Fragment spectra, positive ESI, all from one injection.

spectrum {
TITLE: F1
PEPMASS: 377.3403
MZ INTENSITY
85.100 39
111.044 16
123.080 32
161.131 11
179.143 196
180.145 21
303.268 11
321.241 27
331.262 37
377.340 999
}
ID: Ion formula probably C25H45O2+. (p = 0.80). Observed at 12.1 min.
Peak assignments: 85.100: C6H13+ | 111.044: C6H7O2+ | 123.080: C8H11O+ | 161.131: C12H17+ | 179.143: C12H19O+ (loss of C13H26O) | 303.268: C21H35O+ (loss of C4H10O) | 377.340: C25H45O2+ precursor
Candidates for C25H44O2 [M+H]+, with the chance of each: 5-butyl-1-ethoxy-5-(2-undecoxyethenyl)cyclohexa-1,3-diene, CCCCCCCCCCCOC=CC1(CCCC)C=CC=C(OCC)C1: 0.11 | 5-butyl-2-ethoxy-5-(2-undecoxyethenyl)cyclohexa-1,3-diene, CCCCCCCCCCCOC=CC1(CCCC)C=CC(OCC)=CC1: 0.09 | none of these: 0.80

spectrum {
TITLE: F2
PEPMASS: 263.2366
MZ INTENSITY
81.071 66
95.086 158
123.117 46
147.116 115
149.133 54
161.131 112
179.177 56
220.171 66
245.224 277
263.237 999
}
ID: Ion formula C18H31O+; adduct and structure open. Observed at 11.7 min.

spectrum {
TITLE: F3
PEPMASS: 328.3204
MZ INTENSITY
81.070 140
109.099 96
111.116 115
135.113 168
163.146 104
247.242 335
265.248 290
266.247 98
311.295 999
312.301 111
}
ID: Ion formula C20H42NO2+; adduct and structure open. Observed at 12.3 min.

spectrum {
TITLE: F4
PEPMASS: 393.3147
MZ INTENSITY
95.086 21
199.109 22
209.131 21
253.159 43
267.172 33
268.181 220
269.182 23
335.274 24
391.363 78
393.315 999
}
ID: Ion formula probably C28H41O+. (p = 0.55). Observed at 12.5 min.
Peak assignments: 209.131: C16H17+ (loss of C12H24O) | 267.172: C19H23O+ (loss of C9H18) | 268.181: C19H24O+• | 393.315: C28H41O+ precursor

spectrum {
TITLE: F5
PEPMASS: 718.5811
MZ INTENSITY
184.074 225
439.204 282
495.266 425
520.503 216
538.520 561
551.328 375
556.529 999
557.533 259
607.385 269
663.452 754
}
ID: Probably HexCer 34:0;O3, C40H79NO9, as [M+H]+. Observed at 12.0 min.

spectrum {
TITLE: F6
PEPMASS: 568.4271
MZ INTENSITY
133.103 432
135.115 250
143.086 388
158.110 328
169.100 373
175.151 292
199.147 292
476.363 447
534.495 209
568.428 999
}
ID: By mass alone: 169.100 C13H13+, 143.086 C11H11+. No confident formula. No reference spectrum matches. Observed at 12.0 min.

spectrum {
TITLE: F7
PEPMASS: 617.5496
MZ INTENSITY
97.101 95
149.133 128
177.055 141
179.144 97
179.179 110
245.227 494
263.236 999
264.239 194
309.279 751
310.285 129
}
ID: Ion formula probably C40H73O4+. This ion alone may not settle the call. Observed at 11.7 min.

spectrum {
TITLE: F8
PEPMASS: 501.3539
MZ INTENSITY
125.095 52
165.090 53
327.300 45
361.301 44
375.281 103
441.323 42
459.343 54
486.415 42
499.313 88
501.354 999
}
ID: Neutral losses: C2H2O to 459.343. No confident formula. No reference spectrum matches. Observed at 12.0 min.

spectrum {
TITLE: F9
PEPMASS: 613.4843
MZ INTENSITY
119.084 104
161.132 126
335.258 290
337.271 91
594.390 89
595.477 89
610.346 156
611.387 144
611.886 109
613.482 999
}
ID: By mass alone: 161.132 C12H17+. No confident formula. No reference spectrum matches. Observed at 11.4 min.

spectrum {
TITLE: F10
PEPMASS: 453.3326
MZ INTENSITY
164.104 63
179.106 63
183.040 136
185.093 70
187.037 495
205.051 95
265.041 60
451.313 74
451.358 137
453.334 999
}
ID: No confident formula. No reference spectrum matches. Observed at 12.8 min.

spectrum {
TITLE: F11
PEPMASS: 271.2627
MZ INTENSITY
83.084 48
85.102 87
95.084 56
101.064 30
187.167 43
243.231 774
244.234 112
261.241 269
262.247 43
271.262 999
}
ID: Ion formula probably C17H35O2+. A better scan would help confirm this. (p = 0.88). Observed at 11.7 min.
Peak assignments: 83.084: C6H11+ (loss of C11H24O2) | 85.102: C6H13+ (loss of C11H22O2) | 95.084: C7H11+ (loss of C10H24O2) | 243.231: C15H31O2+ (loss of C2H4) | 271.262: C17H35O2+ precursor
Candidates for C17H34O2 [M+H]+, with the chance of each: Ethyl pentadecanoate, CCCCCCCCCCCCCCC(=O)OCC: 0.22 | Methyl hexadecanoate, CCCCCCCCCCCCCCCC(=O)OC: 0.03 | none of these: 0.75

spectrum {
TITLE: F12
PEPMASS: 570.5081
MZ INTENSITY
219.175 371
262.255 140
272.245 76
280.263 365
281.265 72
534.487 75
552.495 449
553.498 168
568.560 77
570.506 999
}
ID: Probably Cer 34:1;O4, C34H67NO5, as [M+H]+. Observed at 12.5 min.

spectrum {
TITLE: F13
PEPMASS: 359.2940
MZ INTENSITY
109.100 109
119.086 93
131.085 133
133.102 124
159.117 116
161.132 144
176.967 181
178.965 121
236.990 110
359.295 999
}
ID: By mass alone: 161.132 C12H17+, 159.117 C12H15+, 131.085 C10H11+, 119.086 C9H11+, 109.100 C8H13+. No confident formula. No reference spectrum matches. Observed at 11.7 min.

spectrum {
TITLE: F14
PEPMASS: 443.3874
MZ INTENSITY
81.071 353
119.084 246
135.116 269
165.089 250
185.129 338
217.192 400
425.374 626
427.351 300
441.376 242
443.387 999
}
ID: Ion formula C30H51O2+; adduct and structure open. Much of the strong signal is not assigned to this ion. Observed at 11.5 min.

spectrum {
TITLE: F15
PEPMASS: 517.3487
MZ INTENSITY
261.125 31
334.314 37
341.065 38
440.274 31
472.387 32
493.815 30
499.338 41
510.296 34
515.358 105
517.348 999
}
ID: Ion formula probably C29H50NaO6+. Observed at 11.6 min.

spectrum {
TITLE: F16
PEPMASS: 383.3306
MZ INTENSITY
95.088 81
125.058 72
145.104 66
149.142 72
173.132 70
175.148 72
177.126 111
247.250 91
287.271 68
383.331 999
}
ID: Ion formula probably C27H43O+. Observed at 12.8 min.

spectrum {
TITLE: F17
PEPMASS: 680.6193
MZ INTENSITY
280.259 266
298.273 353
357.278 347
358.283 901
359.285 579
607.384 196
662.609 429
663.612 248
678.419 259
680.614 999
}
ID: Ion formula probably C42H82NO5+. Observed at 12.5 min.

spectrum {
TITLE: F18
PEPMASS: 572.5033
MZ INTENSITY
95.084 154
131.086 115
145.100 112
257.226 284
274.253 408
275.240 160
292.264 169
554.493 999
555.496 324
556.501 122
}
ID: Neutral losses: H2O to 554.493. By mass alone: 145.100 C11H13+. No confident formula. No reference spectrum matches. Observed at 12.8 min.

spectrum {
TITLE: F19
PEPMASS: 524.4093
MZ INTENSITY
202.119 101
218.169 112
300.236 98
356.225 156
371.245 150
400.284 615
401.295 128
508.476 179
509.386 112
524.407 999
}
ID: Ion formula probably C34H54NO3+. Observed at 12.5 min.

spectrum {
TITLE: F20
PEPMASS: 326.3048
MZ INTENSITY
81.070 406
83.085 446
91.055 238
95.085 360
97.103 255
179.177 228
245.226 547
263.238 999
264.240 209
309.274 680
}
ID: Ion formula probably C20H40NO2+. This ion alone may not settle the call. Observed at 11.7 min.

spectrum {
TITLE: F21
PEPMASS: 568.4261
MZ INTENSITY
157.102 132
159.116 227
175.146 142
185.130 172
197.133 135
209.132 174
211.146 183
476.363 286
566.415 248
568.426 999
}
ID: By mass alone: 159.116 C12H15+. No confident formula. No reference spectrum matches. Observed at 11.6 min.

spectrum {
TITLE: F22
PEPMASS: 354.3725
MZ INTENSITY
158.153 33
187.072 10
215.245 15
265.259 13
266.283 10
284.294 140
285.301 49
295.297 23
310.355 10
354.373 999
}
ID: Likely amylamine-C18:0, CCCCCCCCCCCCCCCCCC(=O)NCCCCC or a close isomer (C23H47NO, [M+H]+). (p = 0.75). Observed at 12.1 min.
Peak assignments: 158.153: C9H20NO+ (loss of C14H28) | 266.283: C18H36N+ (loss of C5H12O) | 284.294: C18H38NO+ (loss of C5H10) | 354.373: C23H48NO+ precursor
Candidates for C23H47NO [M+H]+, with the chance of each: N-(3-methylbutyl)octadecanamide, CCCCCCCCCCCCCCCCCC(=O)NCCC(C)C: 0.14 | amylamine-C18:0, CCCCCCCCCCCCCCCCCC(=O)NCCCCC: 0.12 | none of these: 0.74

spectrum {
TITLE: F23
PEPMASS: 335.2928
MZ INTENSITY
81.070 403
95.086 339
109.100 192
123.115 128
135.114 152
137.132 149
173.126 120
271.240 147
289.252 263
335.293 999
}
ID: A weak lead: FA 20:3 ethyl ester, C22H38O2, [M+H]+. (p = 0.58). Observed at 11.9 min.
Peak assignments: 81.070: C6H9+ | 95.086: C7H11+ | 123.115: C9H15+ | 137.132: C10H17+ (loss of C12H22O2) | 271.240: C20H31+ (loss of C2H8O2) | 289.252: C20H33O+ (loss of C2H6O) | 335.293: C22H39O2+ precursor

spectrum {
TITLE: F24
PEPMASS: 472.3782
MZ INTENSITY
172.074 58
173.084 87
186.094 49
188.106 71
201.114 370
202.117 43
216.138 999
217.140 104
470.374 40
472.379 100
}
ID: C30H50NO3+; most likely C30H49NO3 as [M+H]+. No structure assigned. (p = 0.71). Observed at 12.8 min.
Peak assignments: 188.106: C12H14NO+ | 201.114: C13H15NO+• | 216.138: C14H18NO+ | 472.379: C30H50NO3+ precursor

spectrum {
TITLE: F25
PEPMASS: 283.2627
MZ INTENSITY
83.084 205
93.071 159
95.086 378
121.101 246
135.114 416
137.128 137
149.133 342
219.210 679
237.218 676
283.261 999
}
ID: A weak lead: FA 16:1 ethyl ester, C18H34O2, [M+H]+. Observed at 11.5 min.

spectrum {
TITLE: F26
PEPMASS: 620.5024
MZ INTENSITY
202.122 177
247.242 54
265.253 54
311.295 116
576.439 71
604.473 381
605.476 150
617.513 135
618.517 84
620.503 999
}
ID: Candidate ion formulas, none certain: C41H66NO3+ 0.67. Assuming C41H66NO3+: peaks explained: 604.473 C40H62NO3+, 576.439 C38H58NO3+, 311.295 C20H39O2+, 247.242 C18H31+, 202.122 C13H16NO+. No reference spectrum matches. Observed at 12.4 min.

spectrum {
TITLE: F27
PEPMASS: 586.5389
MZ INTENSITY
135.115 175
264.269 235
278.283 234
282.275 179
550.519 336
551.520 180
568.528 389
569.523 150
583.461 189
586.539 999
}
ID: Probably Cer 35:0;O4, C35H71NO5, as [M+H]+. Observed at 12.5 min.

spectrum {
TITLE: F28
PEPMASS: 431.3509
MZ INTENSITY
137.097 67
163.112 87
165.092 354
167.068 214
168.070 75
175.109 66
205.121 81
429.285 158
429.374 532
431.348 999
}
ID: Ion formula probably C28H47O3+. Observed at 12.6 min.

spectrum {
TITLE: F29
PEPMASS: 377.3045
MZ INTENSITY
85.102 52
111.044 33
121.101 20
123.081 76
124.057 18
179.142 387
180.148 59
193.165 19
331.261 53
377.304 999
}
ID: Ion formula probably C24H41O3+. (p = 0.87). Observed at 12.1 min.
Peak assignments: 85.102: C6H13+ | 111.044: C6H7O2+ | 121.101: C9H13+ | 123.081: C8H11O+ | 179.142: C12H19O+ (loss of C12H22O2) | 331.261: C22H35O2+ (loss of C2H6O) | 377.304: C24H41O3+ precursor

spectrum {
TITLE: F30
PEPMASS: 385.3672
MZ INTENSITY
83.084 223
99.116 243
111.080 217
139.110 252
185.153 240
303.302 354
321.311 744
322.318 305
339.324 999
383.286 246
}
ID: Ion formula probably C24H49O3+. Observed at 12.1 min.

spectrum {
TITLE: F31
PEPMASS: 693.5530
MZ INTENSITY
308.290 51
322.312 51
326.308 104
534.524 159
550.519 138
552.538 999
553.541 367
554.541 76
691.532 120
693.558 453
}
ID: A weak lead: PE-Cer 35:0;O3, C37H77N2O7P, [M+H]+. (p = 0.92). Observed at 11.8 min.
Peak assignments: 534.524: C35H68NO2+ (loss of C2H10NO5P) | 550.519: C35H68NO3+ (loss of C2H10NO4P) | 693.558: C37H78N2O7P+ precursor

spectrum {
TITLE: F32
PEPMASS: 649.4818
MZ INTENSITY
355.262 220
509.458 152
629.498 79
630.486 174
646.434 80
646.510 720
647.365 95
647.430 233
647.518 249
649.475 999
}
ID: No confident formula. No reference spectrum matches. Observed at 12.6 min.

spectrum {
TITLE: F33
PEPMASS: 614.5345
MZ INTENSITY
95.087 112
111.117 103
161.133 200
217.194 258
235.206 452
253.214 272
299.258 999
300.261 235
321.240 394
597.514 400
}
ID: Ion formula probably C36H72NO6+. This ion alone may not settle the call. (p = 0.78). Observed at 11.6 min.
Peak assignments: 111.117: C8H15+ | 217.194: C16H25+ | 253.214: C16H29O2+ | 299.258: C18H35O3+ | 321.240: C20H33O3+

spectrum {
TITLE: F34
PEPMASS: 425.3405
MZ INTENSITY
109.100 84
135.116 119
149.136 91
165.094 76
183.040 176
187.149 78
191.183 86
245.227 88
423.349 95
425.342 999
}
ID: Ion formula probably C29H45O2+. Observed at 11.7 min.

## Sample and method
Sample origin: Mus musculus
MS platform: Bruker impact HD (Q-TOF)
Study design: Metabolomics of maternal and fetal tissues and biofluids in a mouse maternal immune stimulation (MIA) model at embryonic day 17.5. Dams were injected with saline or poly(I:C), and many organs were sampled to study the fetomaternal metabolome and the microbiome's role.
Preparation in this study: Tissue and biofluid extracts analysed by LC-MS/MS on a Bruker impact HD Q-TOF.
This injection: time: embryonic day 17.5
Project: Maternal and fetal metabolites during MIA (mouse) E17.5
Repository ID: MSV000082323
